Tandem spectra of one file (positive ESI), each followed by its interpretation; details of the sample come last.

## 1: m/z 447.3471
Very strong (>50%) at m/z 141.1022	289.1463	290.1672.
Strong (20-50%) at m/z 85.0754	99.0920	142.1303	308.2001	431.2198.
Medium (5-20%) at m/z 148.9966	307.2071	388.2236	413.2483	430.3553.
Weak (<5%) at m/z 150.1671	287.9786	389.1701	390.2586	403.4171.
Ion formula probably C28H47O4+. A better scan would help confirm this. Some main peaks are unassigned, so the spectrum may be mixed. Observed at 1896 s.

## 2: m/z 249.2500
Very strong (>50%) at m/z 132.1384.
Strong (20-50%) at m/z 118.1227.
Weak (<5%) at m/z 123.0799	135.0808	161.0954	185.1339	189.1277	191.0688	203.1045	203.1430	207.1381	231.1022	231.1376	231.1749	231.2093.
No confident match or formula. Observed at 1898 s.

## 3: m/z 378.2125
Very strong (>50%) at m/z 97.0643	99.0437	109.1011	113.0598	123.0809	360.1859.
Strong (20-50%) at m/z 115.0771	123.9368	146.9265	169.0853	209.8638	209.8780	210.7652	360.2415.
Ion formula probably C17H32NO8+. A better scan would help confirm this. (p = 0.74). Observed at 1901 s.
Fragment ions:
97.0643 = C6H9O+
99.0437 = C5H7O2+
109.1011 = C8H13+
113.0598 = C6H9O2+
123.0809 = C8H11O+
169.0853 = C9H13O3+

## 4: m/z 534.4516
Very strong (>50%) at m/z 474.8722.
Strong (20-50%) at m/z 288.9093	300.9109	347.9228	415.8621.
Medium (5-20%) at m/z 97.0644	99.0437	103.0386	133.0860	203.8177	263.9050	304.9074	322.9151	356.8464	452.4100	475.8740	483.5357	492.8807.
Ion formula probably C33H60NO4+. A better scan would help confirm this. Some main peaks are unassigned, so the spectrum may be mixed. Observed at 1903 s.

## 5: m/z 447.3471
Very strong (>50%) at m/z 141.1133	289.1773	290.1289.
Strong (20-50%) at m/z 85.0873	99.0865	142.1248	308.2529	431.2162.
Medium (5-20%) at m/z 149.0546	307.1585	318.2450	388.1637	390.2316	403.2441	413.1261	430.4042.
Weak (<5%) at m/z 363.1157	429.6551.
Ion formula probably C28H47O4+. A better scan would help confirm this. Some main peaks are unassigned, so the spectrum may be mixed. Observed at 1909 s.

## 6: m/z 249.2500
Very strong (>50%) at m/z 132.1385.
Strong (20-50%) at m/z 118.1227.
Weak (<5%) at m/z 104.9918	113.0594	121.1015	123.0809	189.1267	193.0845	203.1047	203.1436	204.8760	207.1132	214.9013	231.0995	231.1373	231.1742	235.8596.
No confident match or formula. Observed at 1910 s.

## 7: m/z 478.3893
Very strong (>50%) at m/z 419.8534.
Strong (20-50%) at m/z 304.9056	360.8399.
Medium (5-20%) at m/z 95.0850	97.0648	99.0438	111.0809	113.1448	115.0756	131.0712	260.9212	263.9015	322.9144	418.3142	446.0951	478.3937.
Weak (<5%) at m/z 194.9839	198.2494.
Ion formula probably C29H52NO4+. A better scan would help confirm this. Some main peaks are unassigned, so the spectrum may be mixed. Observed at 1911 s.

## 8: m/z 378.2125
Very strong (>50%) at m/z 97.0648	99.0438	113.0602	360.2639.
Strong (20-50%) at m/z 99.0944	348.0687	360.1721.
Ion formula probably C17H32NO8+. A better scan would help confirm this. (p = 0.74). Observed at 1912 s.
Fragment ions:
97.0648 = C6H9O+
99.0438 = C5H7O2+
113.0602 = C6H9O2+

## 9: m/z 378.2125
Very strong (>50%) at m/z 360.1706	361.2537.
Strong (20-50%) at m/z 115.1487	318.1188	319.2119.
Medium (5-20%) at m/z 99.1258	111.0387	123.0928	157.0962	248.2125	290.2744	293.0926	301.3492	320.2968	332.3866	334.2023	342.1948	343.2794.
Ion formula probably C17H32NO8+. A better scan would help confirm this. Observed at 1912 s.

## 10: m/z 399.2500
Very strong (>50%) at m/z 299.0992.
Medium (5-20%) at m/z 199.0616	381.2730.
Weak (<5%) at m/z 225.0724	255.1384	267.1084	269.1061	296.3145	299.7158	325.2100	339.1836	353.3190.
Composition C18H40O7P+; not identified further. A better scan would help confirm this. Some main peaks are unassigned, so the spectrum may be mixed. Observed at 1916 s.

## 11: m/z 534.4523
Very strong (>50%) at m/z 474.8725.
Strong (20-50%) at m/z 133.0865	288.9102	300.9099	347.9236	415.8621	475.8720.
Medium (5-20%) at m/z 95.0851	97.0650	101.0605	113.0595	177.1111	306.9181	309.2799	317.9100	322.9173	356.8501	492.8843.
Ion formula probably C33H60NO4+. A better scan would help confirm this. Some main peaks are unassigned, so the spectrum may be mixed. Observed at 1916 s.

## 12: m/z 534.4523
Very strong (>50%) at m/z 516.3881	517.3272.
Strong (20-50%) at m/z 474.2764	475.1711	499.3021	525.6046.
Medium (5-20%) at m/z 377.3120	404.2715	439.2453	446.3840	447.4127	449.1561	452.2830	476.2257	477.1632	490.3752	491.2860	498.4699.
Ion formula probably C33H60NO4+. A better scan would help confirm this. Observed at 1917 s.

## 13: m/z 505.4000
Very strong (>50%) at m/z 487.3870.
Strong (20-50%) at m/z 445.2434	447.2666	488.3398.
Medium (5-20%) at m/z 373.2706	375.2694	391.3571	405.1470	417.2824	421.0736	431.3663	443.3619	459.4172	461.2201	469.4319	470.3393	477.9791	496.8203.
Ion formula probably C30H53N2O4+. A better scan would help confirm this. Observed at 1918 s.

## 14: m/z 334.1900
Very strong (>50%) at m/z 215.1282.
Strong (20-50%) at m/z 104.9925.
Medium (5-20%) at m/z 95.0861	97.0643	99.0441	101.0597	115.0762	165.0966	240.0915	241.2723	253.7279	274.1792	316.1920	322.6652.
Fragments with one fitting formula: 101.0597 C5H9O2+, 99.0441 C5H7O2+, 95.0861 C7H11+. Observed at 1918 s.

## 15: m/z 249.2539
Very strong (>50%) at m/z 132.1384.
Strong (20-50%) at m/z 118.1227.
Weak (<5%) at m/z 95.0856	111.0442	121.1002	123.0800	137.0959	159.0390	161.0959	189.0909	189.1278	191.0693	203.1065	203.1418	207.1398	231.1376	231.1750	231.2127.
Fragments with one fitting formula: 132.1384 C7H18NO+, 118.1227 C6H16NO+. Observed at 1922 s.

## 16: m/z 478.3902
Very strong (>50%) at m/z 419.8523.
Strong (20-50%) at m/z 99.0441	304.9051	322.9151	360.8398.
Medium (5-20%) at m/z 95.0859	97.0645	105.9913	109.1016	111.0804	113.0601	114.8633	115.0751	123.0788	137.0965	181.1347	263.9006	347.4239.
Ion formula probably C29H52NO4+. A better scan would help confirm this. Observed at 1923 s.

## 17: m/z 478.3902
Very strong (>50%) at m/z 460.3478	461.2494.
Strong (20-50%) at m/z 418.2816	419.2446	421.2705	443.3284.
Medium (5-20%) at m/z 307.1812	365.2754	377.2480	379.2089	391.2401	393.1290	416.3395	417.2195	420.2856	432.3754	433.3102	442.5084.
Ion formula probably C29H52NO4+. A better scan would help confirm this. Observed at 1924 s.

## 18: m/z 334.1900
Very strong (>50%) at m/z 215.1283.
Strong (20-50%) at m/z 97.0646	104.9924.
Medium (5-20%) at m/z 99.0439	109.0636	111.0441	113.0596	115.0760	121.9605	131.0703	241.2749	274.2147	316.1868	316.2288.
Fragments with one fitting formula: 131.0703 C6H11O3+, 115.0760 C6H11O2+, 113.0596 C6H9O2+, 111.0441 C6H7O2+, 99.0439 C5H7O2+, 97.0646 C6H9O+. Observed at 1926 s.

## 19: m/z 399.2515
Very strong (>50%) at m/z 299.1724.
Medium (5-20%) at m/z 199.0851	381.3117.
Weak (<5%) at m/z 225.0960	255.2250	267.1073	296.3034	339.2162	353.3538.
Composition C18H40O7P+; not identified further. A better scan would help confirm this. Some main peaks are unassigned, so the spectrum may be mixed. Observed at 1929 s.

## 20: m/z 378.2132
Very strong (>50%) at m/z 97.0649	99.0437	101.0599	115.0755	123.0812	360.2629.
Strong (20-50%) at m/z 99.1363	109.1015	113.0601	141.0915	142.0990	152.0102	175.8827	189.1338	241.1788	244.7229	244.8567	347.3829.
Ion formula probably C17H32NO8+. A better scan would help confirm this. (p = 0.74). Observed at 1929 s.
Fragment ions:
97.0649 = C6H9O+
99.0437 = C5H7O2+
101.0599 = C5H9O2+
109.1015 = C8H13+
113.0601 = C6H9O2+
115.0755 = C6H11O2+
123.0812 = C8H11O+
141.0915 = C8H13O2+
152.0102 = C7H4O4+•

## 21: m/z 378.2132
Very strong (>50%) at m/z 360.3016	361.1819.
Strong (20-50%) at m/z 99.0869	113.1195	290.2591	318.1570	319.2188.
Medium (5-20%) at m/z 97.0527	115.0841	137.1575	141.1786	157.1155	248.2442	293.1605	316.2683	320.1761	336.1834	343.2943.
Ion formula probably C17H32NO8+. A better scan would help confirm this. Observed at 1930 s.

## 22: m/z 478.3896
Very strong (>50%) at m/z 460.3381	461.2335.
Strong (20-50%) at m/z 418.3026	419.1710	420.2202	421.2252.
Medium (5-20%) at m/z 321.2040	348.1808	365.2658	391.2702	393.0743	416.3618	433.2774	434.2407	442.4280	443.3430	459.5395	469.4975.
Ion formula probably C29H52NO4+. Observed at 1937 s.

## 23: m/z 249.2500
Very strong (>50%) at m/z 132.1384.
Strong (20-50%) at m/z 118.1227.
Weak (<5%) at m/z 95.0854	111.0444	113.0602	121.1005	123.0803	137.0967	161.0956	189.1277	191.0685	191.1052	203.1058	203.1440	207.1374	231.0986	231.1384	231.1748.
Unassigned. Observed at 1938 s.

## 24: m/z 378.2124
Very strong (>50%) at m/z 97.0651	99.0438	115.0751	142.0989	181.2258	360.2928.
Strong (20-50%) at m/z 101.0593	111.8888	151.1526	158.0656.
Ion C17H32NO8+, likely [M+NH4]+ of C17H28O8; structure open. A better scan would help confirm this. (p = 0.70). Observed at 1939 s.
Fragment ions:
97.0651 = C6H9O+
99.0438 = C5H7O2+
101.0593 = C5H9O2+
115.0751 = C6H11O2+

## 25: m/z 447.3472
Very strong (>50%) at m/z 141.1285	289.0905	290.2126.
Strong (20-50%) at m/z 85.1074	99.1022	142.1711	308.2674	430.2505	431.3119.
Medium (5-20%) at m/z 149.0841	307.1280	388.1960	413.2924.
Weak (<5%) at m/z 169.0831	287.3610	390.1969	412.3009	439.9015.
Ion formula probably C28H47O4+. A better scan would help confirm this. Some main peaks are unassigned, so the spectrum may be mixed. Observed at 1944 s.

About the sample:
MS platform: LTQ Velos ETD
Sample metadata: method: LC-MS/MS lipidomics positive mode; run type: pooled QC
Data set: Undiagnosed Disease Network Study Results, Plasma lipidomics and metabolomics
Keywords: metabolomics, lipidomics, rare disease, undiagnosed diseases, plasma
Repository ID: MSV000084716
